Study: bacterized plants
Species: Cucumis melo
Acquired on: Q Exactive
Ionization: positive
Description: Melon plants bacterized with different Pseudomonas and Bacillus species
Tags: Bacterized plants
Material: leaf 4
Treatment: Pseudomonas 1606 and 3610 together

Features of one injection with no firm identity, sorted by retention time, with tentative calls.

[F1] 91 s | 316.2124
above 20% of base peak:
159.0653 [C7H11O4+] / 176.0919 [C7H14NO4+] / 216.1236 [C10H18NO4+] / 316.2122 [C16H30NO5+ (precursor)]
5-20%:
154.0865 [C8H12NO2+]
below 5%:
84.0809 [C5H10N+] / 85.0650 [C5H9O+] / 99.0442 [C5H7O2+] / 102.0914 [C5H12NO+] / 115.0391 [C5H7O3+]
Best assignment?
[M+H]+ of C16H29NO5; best candidate, uncertain: COC(=O)CCC(=O)OCCN1C(C)(C)CC(O)CC1(C)C.
Chance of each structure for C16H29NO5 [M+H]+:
COC(=O)CCC(=O)OCCN1C(C)(C)CC(O)CC1(C)C, p=0.66
C=C(CC(=O)OC)OOCCN1C(C)(C)CC(O)CC1(C)C, p=0.06
COC(=O)CCC(=O)OCCN1C(C)(C)CCC(O)C1(C)C, p=0.03
not listed, p=0.25

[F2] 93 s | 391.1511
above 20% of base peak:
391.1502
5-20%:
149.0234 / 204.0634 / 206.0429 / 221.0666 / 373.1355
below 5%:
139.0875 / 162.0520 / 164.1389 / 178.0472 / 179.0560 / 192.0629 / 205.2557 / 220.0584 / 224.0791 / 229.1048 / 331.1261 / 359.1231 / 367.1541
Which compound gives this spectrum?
Tentative formulas, best first: C19H23N2O7+ 0.49. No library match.

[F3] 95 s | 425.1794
above 20% of base peak:
107.0493 [C7H7O+] / 157.0475 [C5H10NaO4+] / 425.1812 [C19H30NaO9+ (precursor)]
5-20%:
185.0419 [C6H10NaO5+]
below 5%:
86.0600 / 109.9150 / 129.0311 [C7H6NaO+] / 130.8298 / 150.9005 / 263.0894 / 309.0956 [C13H18NaO7+] / 319.1006 [C11H20NaO9+] / 389.1024 / 404.0203
Which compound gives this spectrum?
Likely formula C19H30O9 ([M+Na]+, ion C19H30NaO9+). Another ion of the same compound would help confirm this.

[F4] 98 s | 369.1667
above 20% of base peak:
164.0709 [C9H10NO2+] / 182.0814 [C9H12NO3+]
5-20%:
136.0759 [C8H10NO+]
below 5%:
110.0602 [C6H8NO+] / 126.0550 / 333.1446 [C17H21N2O5+]
What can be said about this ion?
Ion formula probably C17H25N2O7+. Another ion of the same compound would help confirm this.

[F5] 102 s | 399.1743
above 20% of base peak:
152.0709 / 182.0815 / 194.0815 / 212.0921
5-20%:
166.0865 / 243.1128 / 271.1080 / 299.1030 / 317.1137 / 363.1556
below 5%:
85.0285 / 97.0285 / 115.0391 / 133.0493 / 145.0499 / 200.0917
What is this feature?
Low-mass fragments fit 152.0709 C8H10NO2+. Tentative formulas, best first: C16H28N2NaO8+ 0.08. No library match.

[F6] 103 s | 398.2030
above 20% of base peak:
85.0286 [C4H5O2+] / 87.0441 [C4H7O2+] / 97.0285 [C5H5O2+] / 115.0390 [C5H7O3+] / 127.0392 [C6H7O3+] / 133.0496 [C5H9O4+] / 145.0497 [C6H9O4+] / 163.0602 [C6H11O5+]
5-20%:
81.0337 [C5H5O+] / 109.0287 [C6H5O2+] / 111.0805 [C7H11O+] / 150.0760 [C5H12NO4+] / 165.0913 [C10H13O2+] / 183.1019 [C10H15O3+] / 213.1123 [C11H17O4+] / 241.0707 / 259.0818 / 295.1014
below 5%:
91.0390 / 93.0698 / 153.0909 / 223.0601
Which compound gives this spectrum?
Tentatively C=C(C)CCOC1OC(COC2OCC(O)C(O)C2O)C(O)C(O)C1O or a related isomer (C16H28O10, [M+NH4]+).
Chance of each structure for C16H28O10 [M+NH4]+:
C=C(C)CCOC1OC(COC2OCC(O)C(O)C2O)C(O)C(O)C1O, p=0.08
C=C(C)CCOC1OC(COC2OC(CO)C(O)C2O)C(O)C(O)C1O, p=0.05
CCC=CCOC1OC(COC2OCC(O)C(O)C2O)C(O)C(O)C1O, p=0.05
not listed, p=0.82

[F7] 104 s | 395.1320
above 20% of base peak:
395.1310 [C17H24NaO9+ (precursor)]
5-20%:
232.0709 [C11H13NaO4+•] / 233.0791 [C11H14NaO4+]
below 5%:
77.0702
Which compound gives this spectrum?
Likely formula C17H24O9 ([M+Na]+, ion C17H24NaO9+).
Chance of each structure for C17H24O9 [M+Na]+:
COc1cc(C=CCO)c(OC)c(OC2OC(CO)C(O)C(O)C2O)c1, p=0.05
C=CCc1cc(OC)c(OC2OC(CO)C(O)C(O)C2O)c(OC)c1O (in silico), p=0.04
C=CC(O)c1cc(OC)c(OC2OC(CO)C(O)C(O)C2O)c(OC)c1, p=0.03
not listed, p=0.88

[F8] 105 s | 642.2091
above 20% of base peak:
76.0218 [C2H6NS+] / 162.0222 [C5H8NO3S+] / 179.0487 / 233.0595 / 308.0911
5-20%:
84.0446 [C4H6NO+] / 116.0164 [C4H6NOS+] / 130.0499 [C5H8NO3+] / 144.0116 [C5H6NO2S+] / 243.1125 / 245.0921 / 271.1085 [C15H15N2O3+] / 287.1032 / 289.1179 / 335.1230
below 5%:
142.0325 / 215.0486 / 229.0982 / 259.1068 / 291.0634 / 299.1032 / 305.1130
What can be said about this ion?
Ion formula probably C26H36N5O12S+.
